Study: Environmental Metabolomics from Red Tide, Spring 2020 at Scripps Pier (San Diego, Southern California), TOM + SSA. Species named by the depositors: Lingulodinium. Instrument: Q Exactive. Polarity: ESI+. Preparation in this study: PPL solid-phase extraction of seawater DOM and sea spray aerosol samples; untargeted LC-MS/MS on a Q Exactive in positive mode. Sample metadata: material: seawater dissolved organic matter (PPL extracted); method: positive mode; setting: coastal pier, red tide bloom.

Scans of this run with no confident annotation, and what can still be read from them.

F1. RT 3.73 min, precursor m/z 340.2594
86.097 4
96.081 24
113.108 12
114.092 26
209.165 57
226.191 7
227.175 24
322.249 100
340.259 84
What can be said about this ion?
Likely O=C1CCCCCNC(=O)CCCCCNC(=O)CCCCCN1 (C18H33N3O3, [M+H]+). Class: Lactams. (p = 0.75).
Possible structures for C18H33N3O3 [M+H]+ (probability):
- O=C1CCCCCNC(=O)CCCCCNC(=O)CCCCCN1: 75%
- something else: 25%
Peaks:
- 86.097 C5H12N+
- 96.081 C6H10N+
- 113.108 C6H13N2+
- 114.092 C6H12NO+
- 209.165 C12H21N2O+ (loss of C6H13NO2)
- 226.191 C12H24N3O+ (loss of C6H10O2)
- 227.175 C12H23N2O2+ (loss of C6H11NO)
- 322.249 C18H32N3O2+ (loss of H2O)
- 340.259 C18H34N3O3+ precursor

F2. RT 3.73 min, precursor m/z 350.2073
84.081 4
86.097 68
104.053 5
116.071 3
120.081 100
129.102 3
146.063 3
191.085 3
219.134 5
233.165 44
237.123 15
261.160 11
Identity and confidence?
Tentatively Phe-Ile-Ala, CCC(C)C(NC(=O)C(N)Cc1ccccc1)C(=O)NC(C)C(=O)O or a related isomer (C18H27N3O4, [M+H]+). (p = 0.52).
Possible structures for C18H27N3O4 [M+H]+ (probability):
- Phe-Ile-Ala, CCC(C)C(NC(=O)C(N)Cc1ccccc1)C(=O)NC(C)C(=O)O: 6%
- Leu-Phe-Ala, CC(C)CC(N)C(=O)NC(Cc1ccccc1)C(=O)NC(C)C(=O)O: 6%
- Ile-Phe-Ala, CCC(C)C(N)C(=O)NC(Cc1ccccc1)C(=O)NC(C)C(=O)O: 4%
- Phe-Ala-Ile, CCC(C)C(NC(=O)C(C)NC(=O)C(N)Cc1ccccc1)C(=O)O: 3%
- something else: 81%
Peaks:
- 86.097 C5H12N+
- 219.134 C9H19N2O4+ (loss of C9H9N)
- 233.165 C14H21N2O+ (loss of C4H7NO3)
- 237.123 C12H17N2O3+ (loss of C6H11NO)
- 261.160 C15H21N2O2+ (loss of C3H7NO2)

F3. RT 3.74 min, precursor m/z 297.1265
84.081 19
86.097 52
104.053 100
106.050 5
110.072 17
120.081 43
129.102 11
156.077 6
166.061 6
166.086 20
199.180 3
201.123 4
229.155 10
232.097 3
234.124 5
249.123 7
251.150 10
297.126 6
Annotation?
Tentatively H-Met-Phe-OH, CSCCC(N)C(=O)NC(Cc1ccccc1)C(=O)O or a related isomer (C14H20N2O3S, [M+H]+). (p = 0.68).
Possible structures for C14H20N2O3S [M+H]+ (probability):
- H-Met-Phe-OH, CSCCC(N)C(=O)NC(Cc1ccccc1)C(=O)O: 68%
- something else: 32%
Peaks:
- 84.081 C5H10N+
- 86.097 C5H12N+
- 104.053 C4H10NS+ (loss of C10H11NO3)
- 106.050 C3H8NO3+ (loss of C11H13NS)
- 166.086 C9H12NO2+ (loss of C5H9NOS)
- 249.123 C13H17N2O3+ (loss of CH4S)
- 297.126 C14H21N2O3S+ precursor

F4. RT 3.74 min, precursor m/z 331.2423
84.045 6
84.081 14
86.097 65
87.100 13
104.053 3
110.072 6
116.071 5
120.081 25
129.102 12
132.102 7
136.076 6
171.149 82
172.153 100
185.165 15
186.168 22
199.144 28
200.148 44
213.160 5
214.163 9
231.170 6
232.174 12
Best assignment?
Fragments with one fitting formula: 171.149 C9H19N2O+, 132.102 C6H14NO2+, 110.072 C5H8N3+, 86.097 C5H12N+, 84.081 C5H10N+, 84.045 C4H6NO+. Often a marker: 86.097 (leucine or isoleucine immonium); isomers are possible. No formula scored well. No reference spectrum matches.

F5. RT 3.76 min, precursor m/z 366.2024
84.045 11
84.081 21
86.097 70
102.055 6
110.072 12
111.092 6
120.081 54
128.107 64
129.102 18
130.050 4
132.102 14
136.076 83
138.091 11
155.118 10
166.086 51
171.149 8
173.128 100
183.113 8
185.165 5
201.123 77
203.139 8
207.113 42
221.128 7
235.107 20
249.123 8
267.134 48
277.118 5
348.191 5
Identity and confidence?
Tentatively Thr-Val-Phe, CC(C)C(NC(=O)C(N)C(C)O)C(=O)NC(Cc1ccccc1)C(=O)O or a related isomer (C18H27N3O5, [M+H]+). (p = 0.55).
Possible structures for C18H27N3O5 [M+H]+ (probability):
- Thr-Val-Phe, CC(C)C(NC(=O)C(N)C(C)O)C(=O)NC(Cc1ccccc1)C(=O)O: 55%
- Val-Thr-Phe, CC(C)C(N)C(=O)NC(C(=O)NC(Cc1ccccc1)C(=O)O)C(C)O: 3%
- something else: 42%
Peaks:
- 84.045 C4H6NO+
- 84.081 C5H10N+
- 86.097 C5H12N+
- 102.055 C4H8NO2+
- 110.072 C5H8N3+
- 111.092 C6H11N2+
- 128.107 C7H14NO+
- 130.050 C5H8NO3+
- 132.102 C6H14NO2+
- 136.076 C8H10NO+
- 138.091 C8H12NO+
- 155.118 C8H15N2O+
- 166.086 C9H12NO2+
- 171.149 C9H19N2O+ (loss of C9H9NO4)
- 173.128 C8H17N2O2+ (loss of C10H11NO3)
- 183.113 C9H15N2O2+ (loss of C9H13NO3)
- 185.165 C10H21N2O+ (loss of C8H7NO4)
- 201.123 C9H17N2O3+ (loss of C9H11NO2)
- 203.139 C9H19N2O3+ (loss of C9H9NO2)
- 207.113 C11H15N2O2+ (loss of C7H13NO3)
- 221.128 C12H17N2O2+ (loss of C6H11NO3)
- 249.123 C13H17N2O3+ (loss of C5H11NO2)
- 267.134 C13H19N2O4+ (loss of C5H9NO)
- 277.118 C14H17N2O4+ (loss of C4H11NO)

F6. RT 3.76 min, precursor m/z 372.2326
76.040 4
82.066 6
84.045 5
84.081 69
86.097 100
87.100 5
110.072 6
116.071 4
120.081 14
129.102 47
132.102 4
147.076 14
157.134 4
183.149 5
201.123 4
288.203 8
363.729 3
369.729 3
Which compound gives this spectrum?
Fragments with one fitting formula: 147.076 C5H11N2O3+, 110.072 C5H8N3+, 86.097 C5H12N+, 84.081 C5H10N+, 84.045 C4H6NO+, 82.066 C5H8N+. Often a marker: 86.097 (leucine or isoleucine immonium), 84.081 (lysine or pipecolate immonium); isomers are possible. No formula scored well. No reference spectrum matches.

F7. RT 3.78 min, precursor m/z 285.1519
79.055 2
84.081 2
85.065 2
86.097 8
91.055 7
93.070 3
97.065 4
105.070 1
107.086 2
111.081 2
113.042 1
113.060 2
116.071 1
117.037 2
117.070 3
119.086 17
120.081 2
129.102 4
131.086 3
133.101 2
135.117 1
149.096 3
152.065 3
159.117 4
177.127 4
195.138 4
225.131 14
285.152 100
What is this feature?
Losses from the precursor: C2H4O2 to 225.131. Fragments with one fitting formula: 149.096 C10H13O+, 135.117 C10H15+, 133.101 C10H13+, 119.086 C9H11+, 116.071 C5H10NO2+, 113.060 C6H9O2+, 111.081 C7H11O+, 107.086 C8H11+, 105.070 C8H9+, 97.065 C6H9O+, 93.070 C7H9+, 91.055 C7H7+, 86.097 C5H12N+, 85.065 C5H9O+, 84.081 C5H10N+, 79.055 C6H7+. Often a marker: 91.055 (benzyl or tropylium), 86.097 (leucine or isoleucine immonium); isomers are possible. No formula scored well. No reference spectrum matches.

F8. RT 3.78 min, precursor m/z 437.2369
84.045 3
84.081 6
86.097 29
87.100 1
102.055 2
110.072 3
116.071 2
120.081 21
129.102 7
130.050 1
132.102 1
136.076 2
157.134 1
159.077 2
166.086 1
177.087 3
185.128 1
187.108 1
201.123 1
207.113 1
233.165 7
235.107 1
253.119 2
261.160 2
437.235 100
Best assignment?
Fragments with one fitting formula: 159.077 C6H11N2O3+, 157.134 C8H17N2O+, 136.076 C8H10NO+, 116.071 C5H10NO2+, 110.072 C5H8N3+, 102.055 C4H8NO2+, 86.097 C5H12N+, 84.081 C5H10N+, 84.045 C4H6NO+. Often a marker: 86.097 (leucine or isoleucine immonium), 84.081 (lysine or pipecolate immonium); isomers are possible. No formula scored well. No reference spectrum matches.

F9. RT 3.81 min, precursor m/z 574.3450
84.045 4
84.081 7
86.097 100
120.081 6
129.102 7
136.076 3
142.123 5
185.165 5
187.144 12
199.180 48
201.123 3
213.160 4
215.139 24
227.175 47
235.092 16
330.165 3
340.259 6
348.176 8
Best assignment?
Fragments with one fitting formula: 86.097 C5H12N+, 84.081 C5H10N+. Often a marker: 86.097 (leucine or isoleucine immonium); isomers are possible. No formula scored well. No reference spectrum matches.

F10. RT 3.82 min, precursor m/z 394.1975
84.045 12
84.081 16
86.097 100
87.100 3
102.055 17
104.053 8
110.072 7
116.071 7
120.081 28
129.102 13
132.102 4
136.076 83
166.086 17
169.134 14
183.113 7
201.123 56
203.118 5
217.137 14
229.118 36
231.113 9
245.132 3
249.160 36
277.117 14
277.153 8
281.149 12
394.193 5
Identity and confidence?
Tentatively Glu-Val-Phe, CC(C)C(NC(=O)C(N)CCC(=O)O)C(=O)NC(Cc1ccccc1)C(=O)O or a related isomer (C19H27N3O6, [M+H]+). (p = 0.50).
Peaks:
- 84.045 C4H6NO+
- 84.081 C5H10N+
- 86.097 C5H12N+
- 102.055 C4H8NO2+
- 110.072 C5H8N3+
- 116.071 C5H10NO2+
- 136.076 C8H10NO+
- 166.086 C9H12NO2+
- 169.134 C9H17N2O+
- 183.113 C9H15N2O2+
- 201.123 C9H17N2O3+ (loss of C10H11NO3)
- 203.118 C12H15N2O+ (loss of C7H13NO5)
- 229.118 C10H17N2O4+ (loss of C9H11NO2)
- 231.113 C13H15N2O2+ (loss of C6H13NO4)
- 249.160 C14H21N2O2+ (loss of C5H7NO4)
- 281.149 C14H21N2O4+ (loss of C5H7NO2)

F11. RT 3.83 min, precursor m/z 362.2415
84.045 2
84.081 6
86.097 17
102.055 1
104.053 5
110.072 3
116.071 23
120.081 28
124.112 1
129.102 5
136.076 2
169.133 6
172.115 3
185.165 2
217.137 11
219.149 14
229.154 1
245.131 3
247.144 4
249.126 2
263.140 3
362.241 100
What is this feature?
Likely O=C1CCCCCNC(=O)CCCCCNC(=O)CCCCCN1 (C18H33N3O3, [M+Na]+). Another ion of the same compound would help confirm this. (p = 0.70).
Peaks:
- 84.045 C4H6NO+
- 84.081 C5H10N+
- 86.097 C5H12N+
- 110.072 C5H8N3+
- 116.071 C5H10NO2+
- 136.076 C8H10NO+
- 169.133 C9H17N2O+ (loss of C9H16NNaO2)
- 185.165 C10H21N2O+ (loss of C8H12NNaO2)
- 219.149 C13H19N2O+ (loss of C5H14NNaO2)
- 229.154 C11H21N2O3+ (loss of C7H12NNa)
- 362.241 C18H33N3NaO3+ precursor

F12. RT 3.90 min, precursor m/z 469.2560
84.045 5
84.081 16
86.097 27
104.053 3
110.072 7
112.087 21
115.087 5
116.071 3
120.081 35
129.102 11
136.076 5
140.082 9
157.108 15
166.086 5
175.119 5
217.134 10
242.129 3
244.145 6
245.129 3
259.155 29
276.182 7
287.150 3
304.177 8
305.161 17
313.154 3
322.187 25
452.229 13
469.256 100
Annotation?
Tentatively Arg-Phe-Phe, NC(N)=NCCCC(N)C(=O)NC(Cc1ccccc1)C(=O)NC(Cc1ccccc1)C(=O)O or a related isomer (C24H32N6O4, [M+H]+). (p = 0.51).
Possible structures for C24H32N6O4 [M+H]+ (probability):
- Arg-Phe-Phe, NC(N)=NCCCC(N)C(=O)NC(Cc1ccccc1)C(=O)NC(Cc1ccccc1)C(=O)O: 51%
- Phe-Arg-Phe, NC(N)=NCCCC(NC(=O)C(N)Cc1ccccc1)C(=O)NC(Cc1ccccc1)C(=O)O: 13%
- something else: 36%
Peaks:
- 84.045 C4H6NO+
- 84.081 C5H10N+
- 86.097 C5H12N+
- 110.072 C5H8N3+
- 112.087 C5H10N3+
- 115.087 C5H11N2O+
- 116.071 C5H10NO2+
- 136.076 C8H10NO+
- 140.082 C6H10N3O+
- 157.108 C6H13N4O+
- 166.086 C9H12NO2+
- 175.119 C6H15N4O2+
- 217.134 C13H17N2O+
- 242.129 C14H16N3O+
- 244.145 C14H18N3O+
- 245.129 C14H17N2O2+
- 259.155 C14H19N4O+
- 276.182 C14H22N5O+ (loss of C10H11NO3)
- 287.150 C15H19N4O2+ (loss of C9H14N2O2)
- 304.177 C15H22N5O2+ (loss of C9H11NO2)
- 305.161 C15H21N4O3+ (loss of C9H12N2O)
- 313.154 C18H21N2O3+ (loss of C6H12N4O)
- 322.187 C15H24N5O3+ (loss of C9H9NO)
- 452.229 C24H30N5O4+ (loss of NH3)
- 469.256 C24H33N6O4+ precursor

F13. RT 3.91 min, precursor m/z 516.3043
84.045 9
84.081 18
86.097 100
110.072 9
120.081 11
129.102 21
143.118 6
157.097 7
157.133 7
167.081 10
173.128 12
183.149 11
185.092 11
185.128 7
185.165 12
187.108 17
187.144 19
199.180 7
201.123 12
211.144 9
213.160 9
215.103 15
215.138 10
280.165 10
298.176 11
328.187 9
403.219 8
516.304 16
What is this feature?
Tentative composition C23H42N5O8+. The call may need more than this one scan. (p = 0.59).
Peaks:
- 84.045 C4H6NO+
- 84.081 C5H10N+
- 86.097 C5H12N+
- 110.072 C5H8N3+
- 143.118 C7H15N2O+
- 157.097 C7H13N2O2+
- 157.133 C8H17N2O+
- 167.081 C8H11N2O2+
- 173.128 C8H17N2O2+
- 183.149 C10H19N2O+
- 185.092 C8H13N2O3+
- 185.128 C9H17N2O2+
- 185.165 C10H21N2O+
- 187.108 C8H15N2O3+
- 187.144 C9H19N2O2+
- 199.180 C11H23N2O+
- 201.123 C9H17N2O3+
- 211.144 C11H19N2O2+
- 213.160 C11H21N2O2+
- 215.103 C9H15N2O4+
- 280.165 C14H22N3O3+
- 298.176 C14H24N3O4+
- 328.187 C15H26N3O5+ (loss of C8H16N2O3)
- 403.219 C17H31N4O7+ (loss of C6H11NO)
- 516.304 C23H42N5O8+ precursor

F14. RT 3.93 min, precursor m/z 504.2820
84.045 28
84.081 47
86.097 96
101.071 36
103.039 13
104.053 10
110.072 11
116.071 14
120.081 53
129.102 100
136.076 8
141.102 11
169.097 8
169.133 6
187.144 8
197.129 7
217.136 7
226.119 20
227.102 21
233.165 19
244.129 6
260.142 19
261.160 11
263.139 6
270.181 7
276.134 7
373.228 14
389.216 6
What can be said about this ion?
Tentative composition C25H38N5O6+. The call may need more than this one scan. (p = 0.59).
Peaks:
- 84.045 C4H6NO+
- 84.081 C5H10N+
- 86.097 C5H12N+
- 101.071 C4H9N2O+
- 103.039 C4H7O3+
- 110.072 C5H8N3+
- 116.071 C5H10NO2+
- 136.076 C8H10NO+
- 141.102 C7H13N2O+
- 169.097 C8H13N2O2+
- 169.133 C9H17N2O+
- 187.144 C9H19N2O2+
- 197.129 C10H17N2O2+
- 226.119 C10H16N3O3+
- 227.102 C10H15N2O4+
- 233.165 C14H21N2O+
- 244.129 C10H18N3O4+
- 260.142 C16H20O3+•
- 261.160 C15H21N2O2+
- 263.139 C14H19N2O3+
- 270.181 C13H24N3O3+
- 276.134 C14H18N3O3+

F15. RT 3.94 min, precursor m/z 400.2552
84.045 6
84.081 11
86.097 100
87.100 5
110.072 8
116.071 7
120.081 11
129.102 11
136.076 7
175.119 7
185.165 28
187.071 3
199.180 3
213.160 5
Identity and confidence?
Tentative composition C18H34N5O5+. Another ion of the same compound would help confirm this. (p = 0.89).
Peaks:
- 84.045 C4H6NO+
- 84.081 C5H10N+
- 86.097 C5H12N+
- 110.072 C5H8N3+
- 116.071 C5H10NO2+
- 136.076 C8H10NO+
- 175.119 C6H15N4O2+
- 185.165 C10H21N2O+
- 213.160 C11H21N2O2+ (loss of C7H13N3O3)

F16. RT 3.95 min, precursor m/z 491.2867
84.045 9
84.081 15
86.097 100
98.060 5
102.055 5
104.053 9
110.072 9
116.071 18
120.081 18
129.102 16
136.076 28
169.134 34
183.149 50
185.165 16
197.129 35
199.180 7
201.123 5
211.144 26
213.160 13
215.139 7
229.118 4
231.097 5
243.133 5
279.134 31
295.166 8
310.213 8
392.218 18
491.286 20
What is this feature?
Ion C25H39N4O6+, likely [M+H]+ of C25H38N4O6; structure open. This scan alone may not settle the call. (p = 0.75).
Peaks:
- 84.045 C4H6NO+
- 84.081 C5H10N+
- 86.097 C5H12N+
- 98.060 C5H8NO+
- 102.055 C4H8NO2+
- 110.072 C5H8N3+
- 116.071 C5H10NO2+
- 136.076 C8H10NO+
- 169.134 C9H17N2O+
- 183.149 C10H19N2O+
- 185.165 C10H21N2O+
- 197.129 C10H17N2O2+
- 199.180 C11H23N2O+
- 201.123 C9H17N2O3+
- 211.144 C11H19N2O2+
- 213.160 C11H21N2O2+
- 215.139 C10H19N2O3+
- 229.118 C10H17N2O4+
- 279.134 C14H19N2O4+
- 295.166 C15H23N2O4+ (loss of C10H16N2O2)
- 310.213 C16H28N3O3+ (loss of C9H11NO3)
- 392.218 C20H30N3O5+ (loss of C5H9NO)
- 491.286 C25H39N4O6+ precursor

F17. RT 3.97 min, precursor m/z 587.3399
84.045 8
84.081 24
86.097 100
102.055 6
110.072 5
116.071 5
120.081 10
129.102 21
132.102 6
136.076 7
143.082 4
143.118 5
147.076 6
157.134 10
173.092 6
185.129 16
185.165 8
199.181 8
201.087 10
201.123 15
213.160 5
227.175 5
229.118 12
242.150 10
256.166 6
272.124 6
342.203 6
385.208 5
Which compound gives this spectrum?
Tentative composition C26H47N6O9+. (p = 0.54).
Peaks:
- 84.045 C4H6NO+
- 84.081 C5H10N+
- 86.097 C5H12N+
- 102.055 C4H8NO2+
- 110.072 C5H8N3+
- 116.071 C5H10NO2+
- 132.102 C6H14NO2+
- 136.076 C8H10NO+
- 143.082 C6H11N2O2+
- 143.118 C7H15N2O+
- 147.076 C5H11N2O3+
- 157.134 C8H17N2O+
- 173.092 C7H13N2O3+
- 185.129 C9H17N2O2+
- 185.165 C10H21N2O+
- 199.181 C11H23N2O+
- 201.087 C8H13N2O4+
- 201.123 C9H17N2O3+
- 213.160 C11H21N2O2+
- 227.175 C12H23N2O2+
- 229.118 C10H17N2O4+
- 242.150 C11H20N3O3+
- 256.166 C12H22N3O3+
- 272.124 C11H18N3O5+
- 342.203 C16H28N3O5+
- 385.208 C17H29N4O6+

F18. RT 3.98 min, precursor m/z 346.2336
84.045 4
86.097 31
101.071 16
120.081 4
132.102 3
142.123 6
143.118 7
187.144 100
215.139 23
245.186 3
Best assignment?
Tentatively Thr-Ile-Leu, CCC(C)C(NC(=O)C(N)C(C)O)C(=O)NC(CC(C)C)C(=O)O or a related isomer (C16H31N3O5, [M+H]+). (p = 0.51).
Possible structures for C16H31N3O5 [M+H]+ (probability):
- Thr-Ile-Leu, CCC(C)C(NC(=O)C(N)C(C)O)C(=O)NC(CC(C)C)C(=O)O: 9%
- Thr-Ile-Ile, CCC(C)C(NC(=O)C(NC(=O)C(N)C(C)O)C(C)CC)C(=O)O: 5%
- Thr-Leu-Leu, CC(C)CC(NC(=O)C(CC(C)C)NC(=O)C(N)C(C)O)C(=O)O: 5%
- Thr-Leu-Ile, CCC(C)C(NC(=O)C(CC(C)C)NC(=O)C(N)C(C)O)C(=O)O: 4%
- something else: 77%
Peaks:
- 86.097 C5H12N+
- 101.071 C4H9N2O+
- 142.123 C8H16NO+
- 143.118 C7H15N2O+
- 187.144 C9H19N2O2+ (loss of C7H13NO3)
- 215.139 C10H19N2O3+ (loss of C6H13NO2)

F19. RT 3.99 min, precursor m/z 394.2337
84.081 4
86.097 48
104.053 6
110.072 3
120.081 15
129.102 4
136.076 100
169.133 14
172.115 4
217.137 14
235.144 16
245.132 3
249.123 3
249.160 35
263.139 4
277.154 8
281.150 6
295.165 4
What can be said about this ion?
Tentatively Tyr-Leu-Val, CC(C)CC(NC(=O)C(N)Cc1ccc(O)cc1)C(=O)NC(C(=O)O)C(C)C or a related isomer (C20H31N3O5, [M+H]+). Class: Carboxylic acids and derivatives. (p = 0.52).
Possible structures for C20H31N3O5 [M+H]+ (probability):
- Tyr-Leu-Val, CC(C)CC(NC(=O)C(N)Cc1ccc(O)cc1)C(=O)NC(C(=O)O)C(C)C: 35%
- Tyr-Ile-Val, CCC(C)C(NC(=O)C(N)Cc1ccc(O)cc1)C(=O)NC(C(=O)O)C(C)C: 5%
- Tyr-Val-Leu, CC(C)CC(NC(=O)C(NC(=O)C(N)Cc1ccc(O)cc1)C(C)C)C(=O)O: 4%
- something else: 56%
Peaks:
- 84.081 C5H10N+
- 86.097 C5H12N+
- 136.076 C8H10NO+
- 169.133 C9H17N2O+
- 235.144 C13H19N2O2+ (loss of C7H13NO3)
- 249.160 C14H21N2O2+ (loss of C6H11NO3)
- 263.139 C14H19N2O3+ (loss of C6H13NO2)
- 281.150 C14H21N2O4+ (loss of C6H11NO)
